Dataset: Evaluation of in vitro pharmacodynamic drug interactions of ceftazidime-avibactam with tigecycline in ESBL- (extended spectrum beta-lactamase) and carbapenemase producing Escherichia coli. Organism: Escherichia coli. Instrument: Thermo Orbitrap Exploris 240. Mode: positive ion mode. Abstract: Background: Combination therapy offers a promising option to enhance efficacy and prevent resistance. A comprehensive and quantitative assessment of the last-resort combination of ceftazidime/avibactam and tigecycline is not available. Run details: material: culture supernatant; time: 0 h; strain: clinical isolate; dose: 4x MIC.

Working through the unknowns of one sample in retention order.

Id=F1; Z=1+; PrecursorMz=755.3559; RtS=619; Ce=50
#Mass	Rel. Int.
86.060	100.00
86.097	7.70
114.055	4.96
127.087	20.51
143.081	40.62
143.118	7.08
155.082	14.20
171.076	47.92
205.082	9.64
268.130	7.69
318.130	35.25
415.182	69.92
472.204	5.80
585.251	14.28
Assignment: Low-mass fragments fit 171.076 C7H11N2O3+, 155.082 C7H11N2O2+, 143.118 C7H15N2O+, 143.081 C6H11N2O2+, 127.087 C6H11N2O+, 86.097 C5H12N+, 86.060 C4H8NO+. No confident formula. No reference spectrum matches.

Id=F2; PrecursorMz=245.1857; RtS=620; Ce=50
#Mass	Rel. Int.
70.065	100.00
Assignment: Likely formula C12H24N2O3 ([M+H]+, ion C12H25N2O3+). Class: Carboxylic acids and derivatives. A better scan would help confirm this. (p = 0.88) The spectrum may be mixed.
Peak assignments: 70.065 = C4H8N+

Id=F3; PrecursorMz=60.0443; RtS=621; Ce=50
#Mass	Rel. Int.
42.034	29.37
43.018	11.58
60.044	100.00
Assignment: Composition C2H6NO+; not identified further. May be an in-source fragment. (p = 0.99).
Peak assignments: 60.044 = precursor; 43.018 = C2H3O+ (NH3 lost); 42.034 = C2H4N+ (H2O lost)

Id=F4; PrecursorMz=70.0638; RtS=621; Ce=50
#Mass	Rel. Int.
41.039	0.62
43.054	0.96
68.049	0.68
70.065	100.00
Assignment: Best ion formula, uncertain: C4H8N+. (p = 0.88).
Peak assignments: 70.065 = precursor; 43.054 = C3H7+ (HCN lost); 41.039 = C3H5+ (CH3N lost)

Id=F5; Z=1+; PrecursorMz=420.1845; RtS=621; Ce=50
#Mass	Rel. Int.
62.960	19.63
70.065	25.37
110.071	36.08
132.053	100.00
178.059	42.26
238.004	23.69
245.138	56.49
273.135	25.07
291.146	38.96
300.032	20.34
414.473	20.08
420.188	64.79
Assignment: Low-mass fragments fit 110.071 C5H8N3+, 70.065 C4H8N+. Possible markers: 110.071 (histidine immonium), 70.065 (proline immonium). No confident formula. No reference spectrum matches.

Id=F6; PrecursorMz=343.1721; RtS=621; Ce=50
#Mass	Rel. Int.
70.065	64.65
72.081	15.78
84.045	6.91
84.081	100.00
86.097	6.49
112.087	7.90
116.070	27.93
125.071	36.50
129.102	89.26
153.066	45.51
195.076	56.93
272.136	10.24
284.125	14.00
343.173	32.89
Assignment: Best ion formula, uncertain: C13H23N6O5+. The call may need more than this one scan. (p = 0.78).
Peak assignments: 343.173 = precursor; 195.076 = C9H11N2O3+; 153.066 = C7H9N2O2+; 129.102 = C6H13N2O+; 125.071 = C6H9N2O+; 116.070 = C5H10NO2+; 112.087 = C5H10N3+; 86.097 = C5H12N+; 84.081 = C5H10N+; 84.045 = C4H6NO+; 72.081 = C4H10N+; 70.065 = C4H8N+

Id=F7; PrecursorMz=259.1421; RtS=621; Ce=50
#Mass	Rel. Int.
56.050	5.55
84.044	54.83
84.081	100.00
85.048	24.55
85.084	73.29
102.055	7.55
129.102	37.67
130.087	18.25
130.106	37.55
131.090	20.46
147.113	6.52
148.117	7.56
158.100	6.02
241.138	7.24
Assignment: Low-mass fragments fit 129.102 C6H13N2O+, 102.055 C4H8NO2+, 84.081 C5H10N+, 84.044 C4H6NO+, 56.050 C3H6N+. Possible markers: 84.081 (lysine or pipecolate immonium), 84.044 (glutamate or glutamine fragment). No confident formula. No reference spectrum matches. The spectrum may be mixed.

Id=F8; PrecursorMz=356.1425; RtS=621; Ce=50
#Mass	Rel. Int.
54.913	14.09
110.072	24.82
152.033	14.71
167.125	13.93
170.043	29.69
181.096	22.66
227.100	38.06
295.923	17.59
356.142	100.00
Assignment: Likely formula C13H23N3O7 ([M+Na]+, ion C13H23N3NaO7+). A better scan would help confirm this. (p = 0.93).
Peak assignments: 356.142 = precursor; 227.100 = C8H16N2NaO4+; 181.096 = C9H13N2O2+; 170.043 = C5H9NNaO4+; 152.033 = C5H7NNaO3+; 110.072 = C5H8N3+
